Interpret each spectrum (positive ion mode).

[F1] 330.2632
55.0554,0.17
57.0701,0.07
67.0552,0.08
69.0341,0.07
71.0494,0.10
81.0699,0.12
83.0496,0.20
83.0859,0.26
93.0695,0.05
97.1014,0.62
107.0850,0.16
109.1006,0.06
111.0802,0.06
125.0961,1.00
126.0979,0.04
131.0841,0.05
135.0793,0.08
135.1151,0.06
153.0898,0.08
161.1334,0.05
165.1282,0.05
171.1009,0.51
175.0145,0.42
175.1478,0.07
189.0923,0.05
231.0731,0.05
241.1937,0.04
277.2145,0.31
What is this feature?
Fragment formulas: 277.2145 C18H29O2+, 171.1009 C9H15O3+, 125.0961 C8H13O+, 97.1014 C7H13+. Likely formula C18H32O4 ([M+NH4]+, ion C18H36NO4+).
Chance of each structure for C18H32O4 [M+NH4]+: 0.39 9-[(Z)-non-2-enoxy]-9-oxononanoic acid, CCCCCCC=CCOC(=O)CCCCCCCC(=O)O; 0.61 something else

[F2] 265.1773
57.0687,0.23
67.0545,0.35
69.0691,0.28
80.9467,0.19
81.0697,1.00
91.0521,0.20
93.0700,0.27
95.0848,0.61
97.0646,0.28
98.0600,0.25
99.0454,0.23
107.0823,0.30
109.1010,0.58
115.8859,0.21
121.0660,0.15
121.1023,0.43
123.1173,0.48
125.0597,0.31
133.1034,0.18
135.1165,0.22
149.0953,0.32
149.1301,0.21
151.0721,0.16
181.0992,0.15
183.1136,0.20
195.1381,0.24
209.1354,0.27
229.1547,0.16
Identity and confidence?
Best ion formula, uncertain: C11H25N2O5+. The call may need more than this one scan.

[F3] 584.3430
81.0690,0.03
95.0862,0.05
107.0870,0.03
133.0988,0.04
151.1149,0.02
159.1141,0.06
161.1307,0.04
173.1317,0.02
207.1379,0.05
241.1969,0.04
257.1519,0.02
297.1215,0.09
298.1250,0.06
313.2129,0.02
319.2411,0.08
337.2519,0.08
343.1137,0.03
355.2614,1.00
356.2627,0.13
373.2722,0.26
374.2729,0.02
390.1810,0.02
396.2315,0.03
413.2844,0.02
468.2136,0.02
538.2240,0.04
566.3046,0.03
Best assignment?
Assigned ions: 373.2722 C24H37O3+, 355.2614 C24H35O2+, 319.2411 C24H31+, 207.1379 C13H19O2+, 95.0862 C7H11+. Likely formula C30H46O10 ([M+NH4]+, ion C30H50NO10+). Class: Steroids and steroid derivatives.

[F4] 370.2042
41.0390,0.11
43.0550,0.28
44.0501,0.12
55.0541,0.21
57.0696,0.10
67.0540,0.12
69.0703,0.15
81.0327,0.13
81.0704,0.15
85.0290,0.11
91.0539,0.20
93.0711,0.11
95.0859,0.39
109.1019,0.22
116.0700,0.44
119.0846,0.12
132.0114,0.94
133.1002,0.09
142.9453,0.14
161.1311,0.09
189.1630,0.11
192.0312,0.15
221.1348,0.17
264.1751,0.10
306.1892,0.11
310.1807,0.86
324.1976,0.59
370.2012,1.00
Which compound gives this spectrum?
Fragment formulas: 324.1976 C18H30NO2S+, 310.1807 C17H28NO2S+, 132.0114 C4H6NO2S+, 116.0700 C5H10NO2+, 95.0859 C7H11+, 43.0550 C3H7+. Likely formula C19H31NO4S ([M+H]+, ion C19H32NO4S+). Class: Carboxylic acids and derivatives.

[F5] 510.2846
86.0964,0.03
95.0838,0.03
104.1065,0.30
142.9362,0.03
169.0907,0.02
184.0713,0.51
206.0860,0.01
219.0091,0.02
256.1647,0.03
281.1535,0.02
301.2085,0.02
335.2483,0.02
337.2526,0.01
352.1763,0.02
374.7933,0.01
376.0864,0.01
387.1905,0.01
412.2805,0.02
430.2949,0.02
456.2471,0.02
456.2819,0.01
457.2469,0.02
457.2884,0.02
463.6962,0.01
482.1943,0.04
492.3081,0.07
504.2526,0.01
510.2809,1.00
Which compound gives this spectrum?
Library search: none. Formula: undetermined. By mass alone: 104.1065 C5H14NO+, 86.0964 C5H12N+. Often a marker: 104.1065 (choline); isomers are possible.

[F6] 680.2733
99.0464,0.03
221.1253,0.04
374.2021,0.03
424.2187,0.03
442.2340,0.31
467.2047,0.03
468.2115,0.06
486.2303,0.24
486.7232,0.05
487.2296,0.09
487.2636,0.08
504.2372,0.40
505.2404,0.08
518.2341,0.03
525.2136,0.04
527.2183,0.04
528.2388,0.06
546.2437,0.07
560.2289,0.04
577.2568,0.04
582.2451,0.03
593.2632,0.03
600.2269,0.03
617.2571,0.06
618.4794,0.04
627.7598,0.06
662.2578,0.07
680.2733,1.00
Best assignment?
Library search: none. Formula: undetermined. Precursor loses C6H8O6 to 504.2372.

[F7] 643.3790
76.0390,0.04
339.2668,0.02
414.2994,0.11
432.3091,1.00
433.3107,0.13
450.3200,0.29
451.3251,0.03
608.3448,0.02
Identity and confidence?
Assigned ions: 450.3200 C26H44NO5+, 432.3091 C26H42NO4+. Likely formula C32H51NO11 ([M+NH4]+, ion C32H55N2O11+).
Chance of each structure for C32H51NO11 [M+NH4]+: 0.18 Glycochenodeoxycholic acid 3-glucuronide, CC(CCC(=O)NCC(=O)O)C1CCC2C3C(O)CC4CC(OC5OC(C(=O)O)C(O)C(O)C5O)CCC4(C)C3CCC12C; 0.07 CC(CCC(=O)NCC(=O)O)C1CCC2C3CCC4CC(OC5OC(C(=O)O)C(O)C(O)C5O)CCC4(C)C3CC(O)C12C (in silico); 0.75 something else

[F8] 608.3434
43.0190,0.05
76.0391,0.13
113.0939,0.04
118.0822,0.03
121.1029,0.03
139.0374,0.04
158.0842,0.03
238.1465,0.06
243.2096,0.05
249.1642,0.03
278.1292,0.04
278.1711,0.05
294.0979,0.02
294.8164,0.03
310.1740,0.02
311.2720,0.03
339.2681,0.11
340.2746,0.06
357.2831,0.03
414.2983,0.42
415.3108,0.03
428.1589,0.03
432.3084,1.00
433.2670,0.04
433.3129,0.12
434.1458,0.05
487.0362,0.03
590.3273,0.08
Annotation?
Best ion formula, uncertain: C32H50NO10+.
Chance of each structure for C32H51NO11 [M+H-H2O]+: 0.15 Glycochenodeoxycholic acid 3-glucuronide, CC(CCC(=O)NCC(=O)O)C1CCC2C3C(O)CC4CC(OC5OC(C(=O)O)C(O)C(O)C5O)CCC4(C)C3CCC12C; 0.85 something else

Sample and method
Source: Homo sapiens
MS platform: 6545 Q-TOF LC/MS
Dataset: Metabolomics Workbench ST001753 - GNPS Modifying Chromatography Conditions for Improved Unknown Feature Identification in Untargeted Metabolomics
